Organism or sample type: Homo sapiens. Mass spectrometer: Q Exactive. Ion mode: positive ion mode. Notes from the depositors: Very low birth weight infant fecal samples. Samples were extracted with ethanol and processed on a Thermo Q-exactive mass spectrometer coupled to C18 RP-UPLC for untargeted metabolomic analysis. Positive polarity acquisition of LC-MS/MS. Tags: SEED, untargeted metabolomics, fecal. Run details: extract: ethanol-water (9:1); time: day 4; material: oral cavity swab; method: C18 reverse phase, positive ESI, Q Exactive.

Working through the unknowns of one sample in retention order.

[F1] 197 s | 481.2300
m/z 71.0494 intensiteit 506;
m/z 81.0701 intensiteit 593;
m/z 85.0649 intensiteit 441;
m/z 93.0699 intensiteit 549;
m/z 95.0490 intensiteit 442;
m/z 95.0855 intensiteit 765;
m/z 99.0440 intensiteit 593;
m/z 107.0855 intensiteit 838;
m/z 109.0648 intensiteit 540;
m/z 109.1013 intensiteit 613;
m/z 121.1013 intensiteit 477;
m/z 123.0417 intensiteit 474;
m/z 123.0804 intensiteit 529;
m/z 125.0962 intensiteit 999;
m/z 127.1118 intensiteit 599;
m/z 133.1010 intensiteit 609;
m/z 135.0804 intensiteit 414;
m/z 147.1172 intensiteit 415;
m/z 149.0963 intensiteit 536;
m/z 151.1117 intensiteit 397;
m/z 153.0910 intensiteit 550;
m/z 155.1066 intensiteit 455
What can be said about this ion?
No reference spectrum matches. Candidate ion formulas, none certain: C21H37O12+ 0.11. Small ions: 147.1172 C11H15+, 109.1013 C8H13+, 107.0855 C8H11+, 95.0855 C7H11+, 93.0699 C7H9+, 81.0701 C6H9+.

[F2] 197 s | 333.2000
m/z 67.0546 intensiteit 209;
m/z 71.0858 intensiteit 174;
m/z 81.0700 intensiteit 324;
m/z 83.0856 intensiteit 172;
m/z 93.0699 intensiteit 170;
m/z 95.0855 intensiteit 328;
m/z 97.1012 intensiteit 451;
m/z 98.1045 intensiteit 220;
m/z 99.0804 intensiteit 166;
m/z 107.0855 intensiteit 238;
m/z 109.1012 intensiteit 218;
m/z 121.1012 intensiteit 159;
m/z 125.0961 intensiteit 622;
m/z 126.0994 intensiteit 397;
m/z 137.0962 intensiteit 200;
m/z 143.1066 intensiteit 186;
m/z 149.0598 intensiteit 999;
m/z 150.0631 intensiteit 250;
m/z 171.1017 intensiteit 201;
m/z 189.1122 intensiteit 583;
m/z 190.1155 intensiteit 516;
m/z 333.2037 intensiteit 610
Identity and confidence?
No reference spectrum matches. Candidate ion formulas, none certain: C15H29N2O6+ 0.11. Small ions: 109.1012 C8H13+, 107.0855 C8H11+, 97.1012 C7H13+, 95.0855 C7H11+, 93.0699 C7H9+, 83.0856 C6H11+, 81.0700 C6H9+, 71.0858 C5H11+, 67.0546 C5H7+.

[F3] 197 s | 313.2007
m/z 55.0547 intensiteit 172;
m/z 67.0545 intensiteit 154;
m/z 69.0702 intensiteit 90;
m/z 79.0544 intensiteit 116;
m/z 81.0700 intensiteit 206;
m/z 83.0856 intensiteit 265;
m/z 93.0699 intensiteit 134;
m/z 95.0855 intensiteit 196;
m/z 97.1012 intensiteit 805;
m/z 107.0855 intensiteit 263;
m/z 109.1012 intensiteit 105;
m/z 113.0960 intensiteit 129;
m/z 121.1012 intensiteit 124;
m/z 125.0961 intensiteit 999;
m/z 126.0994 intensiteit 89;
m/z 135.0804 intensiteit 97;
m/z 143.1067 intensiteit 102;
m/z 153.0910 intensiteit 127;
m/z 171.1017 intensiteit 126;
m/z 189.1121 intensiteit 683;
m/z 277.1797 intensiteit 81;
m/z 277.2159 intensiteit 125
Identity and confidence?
Best ion formula, uncertain: C17H29O5+. Confidence 0.88.
Peaks:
- 55.0547 = C4H7+
- 67.0545 = C5H7+
- 69.0702 = C5H9+
- 79.0544 = C6H7+
- 81.0700 = C6H9+
- 83.0856 = C6H11+
- 93.0699 = C7H9+
- 95.0855 = C7H11+
- 97.1012 = C7H13+
- 107.0855 = C8H11+
- 109.1012 = C8H13+
- 113.0960 = C7H13O+
- 143.1067 = C8H15O2+ (loss of C9H14O3)
- 153.0910 = C9H13O2+ (loss of C8H16O3)
- 171.1017 = C9H15O3+ (loss of C8H14O2)
- 189.1121 = C9H17O4+ (loss of C8H12O)
- 277.1797 = C17H25O3+ (loss of 2 H2O)

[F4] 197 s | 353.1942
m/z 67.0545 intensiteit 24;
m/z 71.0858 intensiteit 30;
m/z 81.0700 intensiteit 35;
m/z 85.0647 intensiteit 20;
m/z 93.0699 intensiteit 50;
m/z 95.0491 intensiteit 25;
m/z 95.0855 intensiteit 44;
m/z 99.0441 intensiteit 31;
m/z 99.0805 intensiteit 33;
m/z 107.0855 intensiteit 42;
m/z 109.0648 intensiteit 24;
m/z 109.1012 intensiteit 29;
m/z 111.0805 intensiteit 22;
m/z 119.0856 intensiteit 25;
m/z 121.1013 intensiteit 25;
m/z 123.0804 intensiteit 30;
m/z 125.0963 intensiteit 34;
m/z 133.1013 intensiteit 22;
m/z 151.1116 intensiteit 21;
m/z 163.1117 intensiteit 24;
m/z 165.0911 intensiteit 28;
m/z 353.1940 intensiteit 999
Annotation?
Ion C19H29O6+, likely [M+H]+ of C19H28O6; structure open. This scan alone may not settle the call. Confidence 0.72.
Peaks:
- 67.0545 = C5H7+
- 71.0858 = C5H11+
- 81.0700 = C6H9+
- 85.0647 = C5H9O+
- 93.0699 = C7H9+
- 95.0491 = C6H7O+
- 95.0855 = C7H11+
- 99.0441 = C5H7O2+
- 99.0805 = C6H11O+
- 107.0855 = C8H11+
- 109.0648 = C7H9O+
- 109.1012 = C8H13+
- 111.0805 = C7H11O+
- 119.0856 = C9H11+
- 151.1116 = C10H15O+
- 163.1117 = C11H15O+ (loss of C8H14O5)
- 165.0911 = C10H13O2+ (loss of C9H16O4)
- 353.1940 = C19H29O6+ precursor

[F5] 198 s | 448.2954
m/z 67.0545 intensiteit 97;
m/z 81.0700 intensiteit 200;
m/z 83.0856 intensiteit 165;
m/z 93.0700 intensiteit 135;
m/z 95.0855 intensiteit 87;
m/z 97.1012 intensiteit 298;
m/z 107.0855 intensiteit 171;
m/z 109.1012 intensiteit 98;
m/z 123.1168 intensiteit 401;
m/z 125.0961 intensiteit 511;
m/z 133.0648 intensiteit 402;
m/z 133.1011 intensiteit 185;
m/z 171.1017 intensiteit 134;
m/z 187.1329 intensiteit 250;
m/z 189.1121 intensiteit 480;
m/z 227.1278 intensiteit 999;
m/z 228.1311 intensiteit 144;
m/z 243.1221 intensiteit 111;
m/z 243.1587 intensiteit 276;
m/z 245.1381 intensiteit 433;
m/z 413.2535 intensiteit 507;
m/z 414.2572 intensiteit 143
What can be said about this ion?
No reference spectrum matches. No formula scored well. Small ions: 123.1168 C9H15+, 109.1012 C8H13+, 107.0855 C8H11+, 97.1012 C7H13+, 95.0855 C7H11+, 93.0700 C7H9+, 83.0856 C6H11+, 81.0700 C6H9+, 67.0545 C5H7+.

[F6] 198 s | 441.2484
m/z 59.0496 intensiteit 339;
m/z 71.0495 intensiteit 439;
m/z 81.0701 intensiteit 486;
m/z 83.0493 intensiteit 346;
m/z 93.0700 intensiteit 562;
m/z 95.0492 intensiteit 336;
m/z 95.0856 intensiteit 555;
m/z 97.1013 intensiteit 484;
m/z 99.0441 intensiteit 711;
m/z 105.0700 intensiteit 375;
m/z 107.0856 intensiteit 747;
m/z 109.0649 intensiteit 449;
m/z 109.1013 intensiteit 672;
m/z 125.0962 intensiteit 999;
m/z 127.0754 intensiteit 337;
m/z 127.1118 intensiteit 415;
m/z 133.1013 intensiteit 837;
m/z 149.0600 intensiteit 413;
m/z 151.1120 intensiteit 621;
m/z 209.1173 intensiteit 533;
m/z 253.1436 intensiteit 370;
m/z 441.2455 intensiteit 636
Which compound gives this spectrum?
Best ion formula, uncertain: C23H37O8+. Confidence 0.56.
Peaks:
- 59.0496 = C3H7O+
- 71.0495 = C4H7O+
- 81.0701 = C6H9+
- 83.0493 = C5H7O+
- 93.0700 = C7H9+
- 95.0492 = C6H7O+
- 95.0856 = C7H11+
- 97.1013 = C7H13+
- 99.0441 = C5H7O2+
- 105.0700 = C8H9+
- 107.0856 = C8H11+
- 109.0649 = C7H9O+
- 109.1013 = C8H13+
- 127.0754 = C7H11O2+
- 127.1118 = C8H15O+
- 149.0600 = C9H9O2+
- 151.1120 = C10H15O+
- 209.1173 = C12H17O3+
- 253.1436 = C14H21O4+ (loss of C9H16O4)
- 441.2455 = C23H37O8+ precursor

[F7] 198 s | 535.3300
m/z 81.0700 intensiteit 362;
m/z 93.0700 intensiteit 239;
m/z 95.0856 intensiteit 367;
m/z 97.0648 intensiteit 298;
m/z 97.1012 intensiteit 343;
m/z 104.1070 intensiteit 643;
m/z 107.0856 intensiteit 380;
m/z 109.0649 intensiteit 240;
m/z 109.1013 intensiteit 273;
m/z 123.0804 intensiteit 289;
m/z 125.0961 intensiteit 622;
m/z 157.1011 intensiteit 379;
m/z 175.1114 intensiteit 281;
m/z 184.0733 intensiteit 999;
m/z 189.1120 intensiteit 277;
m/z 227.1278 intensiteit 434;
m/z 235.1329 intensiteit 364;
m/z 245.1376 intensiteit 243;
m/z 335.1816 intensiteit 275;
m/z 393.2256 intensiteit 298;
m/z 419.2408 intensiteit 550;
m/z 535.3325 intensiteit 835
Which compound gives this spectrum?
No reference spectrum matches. No formula scored well. Small ions: 157.1011 C12H13+, 109.1013 C8H13+, 107.0856 C8H11+, 104.1070 C5H14NO+, 97.1012 C7H13+, 95.0856 C7H11+, 93.0700 C7H9+, 81.0700 C6H9+. Often a marker: 104.1070 (choline); isomers are possible.

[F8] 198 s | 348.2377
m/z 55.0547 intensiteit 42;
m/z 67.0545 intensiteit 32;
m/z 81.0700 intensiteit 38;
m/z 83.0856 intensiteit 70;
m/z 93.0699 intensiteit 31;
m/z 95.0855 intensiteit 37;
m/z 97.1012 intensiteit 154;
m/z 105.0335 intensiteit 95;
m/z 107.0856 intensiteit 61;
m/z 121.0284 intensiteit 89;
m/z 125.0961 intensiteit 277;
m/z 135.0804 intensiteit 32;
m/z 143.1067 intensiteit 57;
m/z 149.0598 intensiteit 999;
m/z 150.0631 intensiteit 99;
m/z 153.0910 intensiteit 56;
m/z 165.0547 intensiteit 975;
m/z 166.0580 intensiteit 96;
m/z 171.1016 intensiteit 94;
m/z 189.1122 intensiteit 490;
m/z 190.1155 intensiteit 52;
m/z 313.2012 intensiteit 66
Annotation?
Ion C17H34NO6+, likely [M+NH4]+ of C17H30O6; structure open. Confidence 0.87.
Peaks:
- 55.0547 = C4H7+
- 83.0856 = C6H11+
- 97.1012 = C7H13+
- 105.0335 = C7H5O+
- 107.0856 = C8H11+
- 121.0284 = C7H5O2+
- 143.1067 = C8H15O2+
- 149.0598 = C9H9O2+ (loss of C8H25NO4)
- 153.0910 = C9H13O2+ (loss of C8H21NO4)
- 165.0547 = C9H9O3+ (loss of C8H25NO3)
- 171.1016 = C9H15O3+ (loss of C8H19NO3)
- 189.1122 = C9H17O4+ (loss of C8H17NO2)
- 313.2012 = C17H29O5+ (loss of H2O + NH3)

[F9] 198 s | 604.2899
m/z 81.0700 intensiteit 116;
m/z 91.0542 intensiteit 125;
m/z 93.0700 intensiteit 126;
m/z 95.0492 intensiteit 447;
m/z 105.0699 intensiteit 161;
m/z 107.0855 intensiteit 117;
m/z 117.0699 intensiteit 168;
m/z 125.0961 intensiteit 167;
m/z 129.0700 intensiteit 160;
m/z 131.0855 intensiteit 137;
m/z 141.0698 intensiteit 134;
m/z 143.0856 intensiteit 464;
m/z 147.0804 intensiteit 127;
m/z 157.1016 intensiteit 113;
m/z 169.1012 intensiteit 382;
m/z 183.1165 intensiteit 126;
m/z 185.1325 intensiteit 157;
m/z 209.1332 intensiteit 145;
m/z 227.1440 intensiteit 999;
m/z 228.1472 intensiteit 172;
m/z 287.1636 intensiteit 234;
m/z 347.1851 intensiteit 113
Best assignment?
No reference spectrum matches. Candidate ion formulas, none certain: C35H42NO8+ 0.14. Small ions: 169.1012 C13H13+, 157.1016 C12H13+, 143.0856 C11H11+, 141.0698 C11H9+, 131.0855 C10H11+, 129.0700 C10H9+, 117.0699 C9H9+, 107.0855 C8H11+, 105.0699 C8H9+, 93.0700 C7H9+, 91.0542 C7H7+, 81.0700 C6H9+.

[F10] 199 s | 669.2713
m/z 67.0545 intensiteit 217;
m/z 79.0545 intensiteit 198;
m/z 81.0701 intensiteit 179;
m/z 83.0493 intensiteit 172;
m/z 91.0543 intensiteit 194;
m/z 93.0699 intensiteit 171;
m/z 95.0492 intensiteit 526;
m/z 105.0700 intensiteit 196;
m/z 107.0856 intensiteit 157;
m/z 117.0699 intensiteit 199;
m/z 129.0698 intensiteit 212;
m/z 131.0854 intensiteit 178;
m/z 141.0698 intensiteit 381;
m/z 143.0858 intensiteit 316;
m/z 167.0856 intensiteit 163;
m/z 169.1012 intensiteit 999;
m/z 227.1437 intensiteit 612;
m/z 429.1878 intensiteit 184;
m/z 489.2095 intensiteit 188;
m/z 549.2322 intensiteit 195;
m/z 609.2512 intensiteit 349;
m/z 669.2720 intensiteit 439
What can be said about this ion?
Ion C30H46NaO15+, likely [M+Na]+ of C30H46O15; structure open. This ion alone may not settle the call. Confidence 0.86.
Peaks:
- 67.0545 = C5H7+
- 79.0545 = C6H7+
- 81.0701 = C6H9+
- 83.0493 = C5H7O+
- 91.0543 = C7H7+
- 93.0699 = C7H9+
- 95.0492 = C6H7O+
- 105.0700 = C8H9+
- 107.0856 = C8H11+
- 117.0699 = C9H9+
- 129.0698 = C10H9+
- 131.0854 = C10H11+
- 141.0698 = C11H9+
- 143.0858 = C11H11+
- 167.0856 = C13H11+
- 169.1012 = C13H13+
- 227.1437 = C16H19O+
- 429.1878 = C22H30NaO7+
- 489.2095 = C24H34NaO9+ (loss of C6H12O6)
- 609.2512 = C28H42NaO13+ (loss of C2H4O2)
- 669.2720 = C30H46NaO15+ precursor

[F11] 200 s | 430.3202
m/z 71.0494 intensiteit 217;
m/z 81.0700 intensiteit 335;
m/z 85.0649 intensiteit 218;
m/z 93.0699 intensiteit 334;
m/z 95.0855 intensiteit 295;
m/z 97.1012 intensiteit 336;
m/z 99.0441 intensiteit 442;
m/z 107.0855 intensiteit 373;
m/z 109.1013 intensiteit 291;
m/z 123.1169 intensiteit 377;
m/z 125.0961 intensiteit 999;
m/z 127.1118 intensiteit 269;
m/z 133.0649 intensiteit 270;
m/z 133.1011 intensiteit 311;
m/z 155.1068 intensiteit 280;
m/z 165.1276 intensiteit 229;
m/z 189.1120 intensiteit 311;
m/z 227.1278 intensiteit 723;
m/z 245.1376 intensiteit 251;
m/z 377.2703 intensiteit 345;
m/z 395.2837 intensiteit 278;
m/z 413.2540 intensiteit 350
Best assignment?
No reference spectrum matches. No formula scored well. Neutral losses: H2O + NH3 to 395.2837. Small ions: 123.1169 C9H15+, 109.1013 C8H13+, 107.0855 C8H11+, 97.1012 C7H13+, 95.0855 C7H11+, 93.0699 C7H9+, 81.0700 C6H9+.

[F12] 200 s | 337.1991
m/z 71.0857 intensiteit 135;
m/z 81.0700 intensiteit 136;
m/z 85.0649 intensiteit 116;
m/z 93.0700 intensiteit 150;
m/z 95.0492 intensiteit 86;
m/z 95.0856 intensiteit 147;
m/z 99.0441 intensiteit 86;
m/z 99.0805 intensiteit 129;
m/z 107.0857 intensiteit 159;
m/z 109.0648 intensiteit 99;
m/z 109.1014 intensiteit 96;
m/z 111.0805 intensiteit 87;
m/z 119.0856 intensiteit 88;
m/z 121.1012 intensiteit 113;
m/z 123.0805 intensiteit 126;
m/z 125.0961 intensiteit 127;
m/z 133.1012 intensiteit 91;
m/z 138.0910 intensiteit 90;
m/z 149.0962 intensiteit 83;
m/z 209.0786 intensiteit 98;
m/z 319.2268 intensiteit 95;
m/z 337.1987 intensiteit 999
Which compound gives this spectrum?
Best ion formula, uncertain: C19H29O5+. This scan alone may not settle the call. Confidence 0.85.
Peaks:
- 71.0857 = C5H11+
- 81.0700 = C6H9+
- 85.0649 = C5H9O+
- 93.0700 = C7H9+
- 95.0492 = C6H7O+
- 95.0856 = C7H11+
- 99.0441 = C5H7O2+
- 99.0805 = C6H11O+
- 107.0857 = C8H11+
- 109.0648 = C7H9O+
- 109.1014 = C8H13+
- 111.0805 = C7H11O+
- 119.0856 = C9H11+
- 149.0962 = C10H13O+ (loss of C9H16O4)
- 337.1987 = C19H29O5+ precursor

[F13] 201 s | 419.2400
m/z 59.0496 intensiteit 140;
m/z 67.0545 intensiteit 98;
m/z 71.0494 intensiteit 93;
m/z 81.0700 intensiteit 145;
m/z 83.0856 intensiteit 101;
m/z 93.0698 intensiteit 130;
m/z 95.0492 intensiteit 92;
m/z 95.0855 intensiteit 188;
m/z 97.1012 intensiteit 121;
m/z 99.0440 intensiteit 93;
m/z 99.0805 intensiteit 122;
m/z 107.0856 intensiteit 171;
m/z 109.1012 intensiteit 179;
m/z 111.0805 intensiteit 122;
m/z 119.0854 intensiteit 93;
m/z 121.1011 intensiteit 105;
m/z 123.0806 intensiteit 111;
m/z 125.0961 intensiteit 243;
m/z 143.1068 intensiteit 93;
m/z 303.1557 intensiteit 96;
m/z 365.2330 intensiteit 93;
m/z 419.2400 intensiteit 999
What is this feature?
Ion C22H36NaO6+, likely [M+Na]+ of C22H36O6; structure open. This scan alone may not settle the call. Confidence 0.72.
Peaks:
- 59.0496 = C3H7O+
- 67.0545 = C5H7+
- 71.0494 = C4H7O+
- 81.0700 = C6H9+
- 83.0856 = C6H11+
- 93.0698 = C7H9+
- 95.0492 = C6H7O+
- 95.0855 = C7H11+
- 97.1012 = C7H13+
- 99.0440 = C5H7O2+
- 99.0805 = C6H11O+
- 107.0856 = C8H11+
- 109.1012 = C8H13+
- 111.0805 = C7H11O+
- 119.0854 = C9H11+
- 143.1068 = C8H15O2+
- 303.1557 = C16H24NaO4+ (loss of C6H12O2)
- 365.2330 = C21H33O5+ (loss of CH3NaO)
- 419.2400 = C22H36NaO6+ precursor

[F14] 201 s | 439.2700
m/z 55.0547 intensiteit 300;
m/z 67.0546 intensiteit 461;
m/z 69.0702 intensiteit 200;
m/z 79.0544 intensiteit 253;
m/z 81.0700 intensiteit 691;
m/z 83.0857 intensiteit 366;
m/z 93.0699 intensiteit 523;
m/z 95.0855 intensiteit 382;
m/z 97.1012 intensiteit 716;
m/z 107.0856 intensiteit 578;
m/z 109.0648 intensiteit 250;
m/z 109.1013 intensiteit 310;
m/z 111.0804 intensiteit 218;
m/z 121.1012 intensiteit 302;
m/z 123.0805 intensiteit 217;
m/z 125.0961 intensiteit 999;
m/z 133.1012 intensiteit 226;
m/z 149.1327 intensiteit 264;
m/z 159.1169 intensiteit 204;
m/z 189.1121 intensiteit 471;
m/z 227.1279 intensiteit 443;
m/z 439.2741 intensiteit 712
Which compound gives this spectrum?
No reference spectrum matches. Candidate ion formulas, none certain: C24H39O7+ 0.31. Small ions: 159.1169 C12H15+, 149.1327 C11H17+, 109.1013 C8H13+, 107.0856 C8H11+, 97.1012 C7H13+, 95.0855 C7H11+, 93.0699 C7H9+, 83.0857 C6H11+, 81.0700 C6H9+, 79.0544 C6H7+, 69.0702 C5H9+, 67.0546 C5H7+, 55.0547 C4H7+.

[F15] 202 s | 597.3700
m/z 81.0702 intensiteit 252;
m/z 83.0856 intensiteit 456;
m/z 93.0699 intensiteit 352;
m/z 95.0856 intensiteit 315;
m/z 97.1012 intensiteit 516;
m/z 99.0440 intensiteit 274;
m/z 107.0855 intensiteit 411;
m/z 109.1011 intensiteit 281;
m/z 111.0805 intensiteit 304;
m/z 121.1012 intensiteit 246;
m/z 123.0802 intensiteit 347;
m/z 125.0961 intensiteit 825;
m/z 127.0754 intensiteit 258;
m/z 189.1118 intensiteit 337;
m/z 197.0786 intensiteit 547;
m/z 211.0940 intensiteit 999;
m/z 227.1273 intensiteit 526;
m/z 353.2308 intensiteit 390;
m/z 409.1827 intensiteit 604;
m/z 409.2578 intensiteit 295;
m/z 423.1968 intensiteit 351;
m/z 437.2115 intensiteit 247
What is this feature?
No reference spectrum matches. No formula scored well. Small ions: 109.1011 C8H13+, 107.0855 C8H11+, 97.1012 C7H13+, 95.0856 C7H11+, 93.0699 C7H9+, 83.0856 C6H11+, 81.0702 C6H9+.
